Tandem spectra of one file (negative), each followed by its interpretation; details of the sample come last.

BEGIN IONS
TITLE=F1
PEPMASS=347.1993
59.0138 70 C2H3O2-
77.9034 20
121.1020 23 C9H13-
143.0713 77 C7H11O3-
247.1700 100
265.1812 65 C16H25O3-
303.0567 22
311.2223 88
END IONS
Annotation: Ion formula probably C18H32ClO4-. Confidence 0.51. Collision energy 27.5.

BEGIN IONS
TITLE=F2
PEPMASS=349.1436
59.0138 10 C2H3O2-
61.9883 7
71.0139 5 C3H3O2-
74.0244 2
75.0088 2
82.0297 2
85.0295 3
86.0247 17 C3H4NO2-
87.0086 2
87.0274 2
89.0247 2
99.0089 2
99.0451 12 C5H7O2-
101.0246 2
113.0245 4 C5H5O3-
127.0512 3
127.0878 11 C6H11N2O-
128.0354 100 C5H6NO3-
129.0390 3
133.0693 78 C6H13OS-
134.0729 2
153.0672 5 C7H9N2O2-
171.0775 43 C7H11N2O3-
172.0806 2
215.0672 5 C8H11N2O5-
220.1012 10 C9H18NO3S-
249.0618 3
331.1329 3
END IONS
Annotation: Ion C14H25N2O6S-, likely [M-H]- of C14H26N2O6S; structure open. Class: Carboxylic acids and derivatives. Confidence 0.88. Collision energy 27.5.

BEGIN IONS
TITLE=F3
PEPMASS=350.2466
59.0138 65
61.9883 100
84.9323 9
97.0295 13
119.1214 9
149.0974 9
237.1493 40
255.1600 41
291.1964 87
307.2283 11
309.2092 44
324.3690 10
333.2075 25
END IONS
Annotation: Small ions: 149.0974 C10H13O-, 97.0295 C5H5O2-, 59.0138 C2H3O2-. Collision energy 27.5.

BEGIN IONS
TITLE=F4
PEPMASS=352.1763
58.0298 3
69.9872 2
81.0347 2
95.0503 2
128.1081 9 C7H14NO-
130.0873 100 C6H12NO2-
131.0910 3
135.0816 2
154.0882 3
172.0978 4
177.0924 1
179.0712 1
246.1859 2
290.1767 2
308.1863 13
309.1893 1
334.1656 5
352.1762 31 precursor
END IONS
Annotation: Tentatively CCC(C)C(NC(=O)CC1CCC(=O)C1CC=CCC(=O)O)C(=O)O or a related isomer (C18H27NO6, [M-H]-). Confidence 0.51. Collision energy 27.5.
Candidates for C18H27NO6 [M-H]-, with the chance of each: CCC(C)C(NC(=O)CC1CCC(=O)C1CC=CCC(=O)O)C(=O)O (0.37); something else (0.63)

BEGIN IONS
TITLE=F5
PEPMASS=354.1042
59.0138 29 C2H3O2-
61.9883 100
71.0138 13 C3H3O2-
78.9588 3
85.0296 11 C4H5O2-
95.9305 3
101.0246 9 C4H5O3-
113.0245 7 C5H5O3-
114.0560 7 C5H8NO2-
134.0376 15 C8H6O2-•
137.0242 3
149.0603 3
173.0458 3
178.0270 8
180.0380 2
191.0557 5 C7H11O6-
192.0600 5
193.0505 21 C10H9O4-
221.1025 5
222.1068 12
311.0260 3
333.1089 2
333.1542 3
END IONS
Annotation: Ion formula probably C12H20NO11-. Confidence 0.80. Collision energy 27.5.

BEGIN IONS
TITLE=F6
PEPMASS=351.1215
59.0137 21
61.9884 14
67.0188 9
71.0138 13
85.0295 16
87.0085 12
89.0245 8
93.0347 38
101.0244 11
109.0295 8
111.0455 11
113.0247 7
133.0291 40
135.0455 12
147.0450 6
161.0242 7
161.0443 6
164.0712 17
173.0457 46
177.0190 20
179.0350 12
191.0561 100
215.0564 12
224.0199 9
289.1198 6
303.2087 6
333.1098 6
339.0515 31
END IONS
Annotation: Small ions: 113.0247 C5H5O3-, 111.0455 C6H7O2-, 109.0295 C6H5O2-, 101.0244 C4H5O3-, 93.0347 C6H5O-, 89.0245 C3H5O3-, 87.0085 C3H3O3-, 85.0295 C4H5O2-, 71.0138 C3H3O2-, 67.0188 C4H3O-, 59.0137 C2H3O2-. Often a marker: 93.0347 (phenolate); isomers are possible. Collision energy 27.5.

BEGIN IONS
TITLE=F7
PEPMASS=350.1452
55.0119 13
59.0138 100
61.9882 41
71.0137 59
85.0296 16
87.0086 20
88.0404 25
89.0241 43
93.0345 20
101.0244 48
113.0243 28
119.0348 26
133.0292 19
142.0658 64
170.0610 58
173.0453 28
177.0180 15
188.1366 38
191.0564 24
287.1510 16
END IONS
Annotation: Small ions: 113.0243 C5H5O3-, 101.0244 C4H5O3-, 93.0345 C6H5O-, 89.0241 C3H5O3-, 88.0404 C3H6NO2-, 87.0086 C3H3O3-, 85.0296 C4H5O2-, 71.0137 C3H3O2-, 59.0138 C2H3O2-. Often a marker: 113.0243 (hexuronic acid or hexose fragment), 93.0345 (phenolate), 89.0241 (lactate); isomers are possible. Collision energy 27.5.

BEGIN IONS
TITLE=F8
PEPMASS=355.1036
59.0137 5 C2H3O2-
71.0138 2
85.0296 2
109.0170 1
113.0245 2
132.0218 4
133.0292 2
134.0374 62 C8H6O2-•
135.0411 2
137.0243 8 C7H5O3-
139.0405 2
149.0607 15 C9H9O2-
160.0166 22
161.0204 1
175.0398 32 C10H7O3-
176.0439 2
177.0197 2
178.0271 32 C9H6O4-•
179.0304 2
191.0560 5 C7H11O6-
192.0597 4
193.0502 100
194.0534 7
210.0775 2
217.0495 1
219.1235 1
235.0624 2
355.1052 3 precursor
END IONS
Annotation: Composition C16H19O9-; not identified further. Class: Cinnamic acids and derivatives. Confidence 1.00. Collision energy 27.5.

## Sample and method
Organism listed for the study: Lycium chinense
Mass spectrometer: Q Exactive
Study: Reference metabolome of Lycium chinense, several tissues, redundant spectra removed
